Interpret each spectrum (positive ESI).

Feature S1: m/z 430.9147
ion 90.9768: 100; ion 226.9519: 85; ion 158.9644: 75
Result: Likely salt cluster ion: C6H6O12Na7+. (p = 0.84). RT = 12.0 min

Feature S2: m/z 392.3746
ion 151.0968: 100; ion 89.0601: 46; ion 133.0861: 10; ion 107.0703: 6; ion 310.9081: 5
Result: Tentatively 2-[2-(2-hexadecoxyethoxy)ethoxy]ethanol, CCCCCCCCCCCCCCCCOCCOCCOCCO or a related isomer (C22H46O4, [M+NH4]+). This scan alone may not settle the call. (p = 0.66). RT = 11.9 min.
Peaks: 151.0968: C6H15O4+ | 107.0703: C4H11O3+
Ranked candidates for C22H46O4 [M+NH4]+: 66% 2-[2-(2-hexadecoxyethoxy)ethoxy]ethanol, CCCCCCCCCCCCCCCCOCCOCCOCCO | 34% none of these

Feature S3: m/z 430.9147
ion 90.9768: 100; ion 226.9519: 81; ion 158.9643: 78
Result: Likely salt cluster ion: C6H6O12Na7+. (p = 0.84). RT = 12.7 min

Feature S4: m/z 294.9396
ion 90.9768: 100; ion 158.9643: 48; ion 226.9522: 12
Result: Reads as inorganic or metal-containing ion. (p = 0.80). RT = 12.3 min

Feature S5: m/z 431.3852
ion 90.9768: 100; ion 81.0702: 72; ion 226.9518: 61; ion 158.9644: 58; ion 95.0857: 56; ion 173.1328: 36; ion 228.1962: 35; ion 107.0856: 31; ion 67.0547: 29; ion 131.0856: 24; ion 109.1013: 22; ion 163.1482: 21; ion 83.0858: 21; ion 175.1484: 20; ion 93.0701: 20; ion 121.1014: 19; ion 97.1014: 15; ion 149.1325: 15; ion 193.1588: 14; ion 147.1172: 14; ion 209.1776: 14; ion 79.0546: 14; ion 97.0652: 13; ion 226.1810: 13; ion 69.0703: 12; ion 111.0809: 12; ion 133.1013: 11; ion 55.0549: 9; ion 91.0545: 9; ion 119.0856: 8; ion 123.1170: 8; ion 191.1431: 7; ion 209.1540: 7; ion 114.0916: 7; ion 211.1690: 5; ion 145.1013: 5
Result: Formula: undetermined. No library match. RT = 12.1 min

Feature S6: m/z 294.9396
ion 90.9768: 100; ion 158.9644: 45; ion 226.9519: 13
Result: Reads as inorganic or metal-containing ion. (p = 0.80). RT = 13.0 min

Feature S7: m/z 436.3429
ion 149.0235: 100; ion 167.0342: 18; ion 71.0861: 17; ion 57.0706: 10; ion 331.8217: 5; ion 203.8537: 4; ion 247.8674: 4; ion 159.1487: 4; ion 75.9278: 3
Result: Ion C26H46NO4+, likely [M+NH4]+ of C26H42O4; structure open. Class: Benzene and substituted derivatives. (p = 0.92). RT = 12.5 min.
Peaks: 167.0342: C8H7O4+ | 149.0235: C8H5O3+ | 71.0861: C5H11+ | 57.0706: C4H9+
Ranked candidates for C26H42O4 [M+NH4]+: 11% Dinonyl phthalate, CCCCCCCCCOC(=O)c1ccccc1C(=O)OCCCCCCCCC | 5% Octyl decyl phthalate, CCCCCCCCCCOC(=O)c1ccccc1C(=O)OCCCCCCCC | 4% 1-O-heptyl 2-O-undecyl benzene-1,2-dicarboxylate, CCCCCCCCCCCOC(=O)c1ccccc1C(=O)OCCCCCCC | 3% bis(2-ethylheptyl) benzene-1,2-dicarboxylate, CCCCCC(CC)COC(=O)c1ccccc1C(=O)OCC(CC)CCCCC | 77% none of these

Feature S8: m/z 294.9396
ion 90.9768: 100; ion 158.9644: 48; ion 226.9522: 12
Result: Reads as inorganic or metal-containing ion. (p = 0.80). RT = 12.0 min

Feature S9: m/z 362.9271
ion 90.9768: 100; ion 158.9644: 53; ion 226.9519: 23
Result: Reads as inorganic or metal-containing ion. (p = 0.80). RT = 12.3 min

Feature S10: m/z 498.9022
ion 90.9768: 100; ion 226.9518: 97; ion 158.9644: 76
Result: Likely salt cluster ion: C7H3O10F6Na6+. (p = 0.96). RT = 12.7 min

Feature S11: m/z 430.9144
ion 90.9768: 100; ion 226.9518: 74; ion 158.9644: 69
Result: Likely salt cluster ion: C6H6O12Na7+. (p = 0.84). RT = 11.9 min

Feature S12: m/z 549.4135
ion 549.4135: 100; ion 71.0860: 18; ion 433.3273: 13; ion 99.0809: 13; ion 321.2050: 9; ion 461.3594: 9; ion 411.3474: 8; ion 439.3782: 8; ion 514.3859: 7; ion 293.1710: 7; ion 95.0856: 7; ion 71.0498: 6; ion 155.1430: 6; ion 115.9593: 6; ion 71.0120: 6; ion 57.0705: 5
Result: Ion C31H58NaO6+, likely [M+Na]+ of C31H58O6; structure open. (p = 0.94). RT = 13.0 min.
Peaks: 549.4135: precursor | 461.3594: C27H50NaO4+ (loss of C4H8O2) | 411.3474: C25H47O4+ | 321.2050: C17H30NaO4+ | 155.1430: C10H19O+ | 99.0809: C6H11O+ | 95.0856: C7H11+ | 71.0860: C5H11+ | 71.0498: C4H7O+ | 71.0120: C3H3O2+ | 57.0705: C4H9+

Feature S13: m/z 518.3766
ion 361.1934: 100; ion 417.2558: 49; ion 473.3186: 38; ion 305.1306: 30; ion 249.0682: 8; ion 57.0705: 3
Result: Precursor loses C2H7N to 473.3186. Candidate ion formulas, none certain: C31H53NO3P+, score 0.29. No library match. RT = 12.5 min

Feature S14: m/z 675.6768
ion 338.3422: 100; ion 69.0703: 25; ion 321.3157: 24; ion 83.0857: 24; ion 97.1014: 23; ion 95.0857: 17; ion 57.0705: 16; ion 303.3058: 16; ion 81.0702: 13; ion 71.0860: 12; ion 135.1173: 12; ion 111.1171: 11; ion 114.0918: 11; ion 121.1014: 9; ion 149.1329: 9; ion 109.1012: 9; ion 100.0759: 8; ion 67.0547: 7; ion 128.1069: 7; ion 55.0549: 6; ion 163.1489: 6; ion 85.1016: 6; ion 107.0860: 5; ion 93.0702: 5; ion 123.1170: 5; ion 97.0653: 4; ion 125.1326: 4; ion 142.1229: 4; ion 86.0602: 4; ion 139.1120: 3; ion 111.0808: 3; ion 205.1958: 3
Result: Ion formula probably C44H87N2O2+. (p = 0.80). RT = 12.8 min.
Peaks: 338.3422: C22H44NO+ | 321.3157: C22H41O+ | 303.3058: C22H39+ | 163.1489: C12H19+ | 149.1329: C11H17+ | 135.1173: C10H15+ | 128.1069: C7H14NO+ | 125.1326: C9H17+ | 123.1170: C9H15+ | 121.1014: C9H13+ | 114.0918: C6H12NO+ | 111.1171: C8H15+ | 109.1012: C8H13+ | 107.0860: C8H11+ | 100.0759: C5H10NO+ | 97.1014: C7H13+ | 97.0653: C6H9O+ | 95.0857: C7H11+ | 93.0702: C7H9+ | 85.1016: C6H13+ | 83.0857: C6H11+ | 81.0702: C6H9+ | 71.0860: C5H11+ | 69.0703: C5H9+ | 67.0547: C5H7+ | 57.0705: C4H9+ | 55.0549: C4H7+

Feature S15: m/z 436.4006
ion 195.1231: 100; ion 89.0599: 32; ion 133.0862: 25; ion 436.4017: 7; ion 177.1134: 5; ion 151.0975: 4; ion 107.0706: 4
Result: Tentatively 2-[2-[2-(2-hexadecoxyethoxy)ethoxy]ethoxy]ethanol, CCCCCCCCCCCCCCCCOCCOCCOCCOCCO or a related isomer (C24H50O5, [M+NH4]+). Class: Organooxygen compounds. (p = 0.52). RT = 11.9 min.
Peaks: 436.4017: precursor | 195.1231: C8H19O5+ | 151.0975: C6H15O4+
Ranked candidates for C24H50O5 [M+NH4]+: 52% 2-[2-[2-(2-hexadecoxyethoxy)ethoxy]ethoxy]ethanol, CCCCCCCCCCCCCCCCOCCOCCOCCOCCO | 48% none of these

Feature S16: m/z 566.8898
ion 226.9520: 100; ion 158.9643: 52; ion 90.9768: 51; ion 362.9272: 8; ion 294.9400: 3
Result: Reads as inorganic or metal-containing ion. (p = 0.80). RT = 12.8 min

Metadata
Instrument: Q Exactive
Sample metadata: method: reverse phase C18, positive ESI, Q Exactive; extract: methanol-water 1:1; material: Mayonnaise
Data set: Burger ingredients common human diet
Repository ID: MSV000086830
